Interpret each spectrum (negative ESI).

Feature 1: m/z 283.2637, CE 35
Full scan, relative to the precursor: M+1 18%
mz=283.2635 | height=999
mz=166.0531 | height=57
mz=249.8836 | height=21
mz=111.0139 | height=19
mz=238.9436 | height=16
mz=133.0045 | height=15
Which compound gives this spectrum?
The ion is C18H35O2-. RT 0.7 min.

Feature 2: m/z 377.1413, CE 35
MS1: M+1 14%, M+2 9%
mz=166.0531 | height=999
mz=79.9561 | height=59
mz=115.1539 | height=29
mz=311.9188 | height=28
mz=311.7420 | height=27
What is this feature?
Candidate ion formulas, none certain: C23H22ClN2O- 0.09. RT 0.8 min.

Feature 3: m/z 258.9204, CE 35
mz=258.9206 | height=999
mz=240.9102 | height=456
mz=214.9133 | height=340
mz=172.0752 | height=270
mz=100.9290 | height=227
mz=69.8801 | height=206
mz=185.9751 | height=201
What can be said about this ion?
Likely inorganic or metal-containing ion. A better scan would help confirm this. Estimated probability 0.78. RT 0.8 min.

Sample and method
Organism or sample type: Mus musculus
MS platform: Thermo Q Exactive Orbitrap
Study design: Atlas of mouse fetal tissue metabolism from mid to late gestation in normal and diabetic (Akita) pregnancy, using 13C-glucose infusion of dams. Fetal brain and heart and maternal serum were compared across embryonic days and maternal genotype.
Treatment: 13C-glucose infusion of dam for 3 hours
Health: diabetic pregnancy (hyperglycemic)
Genotype: Akita diabetic dam
Material: fetal brain
Time: embryonic day 18
Dataset: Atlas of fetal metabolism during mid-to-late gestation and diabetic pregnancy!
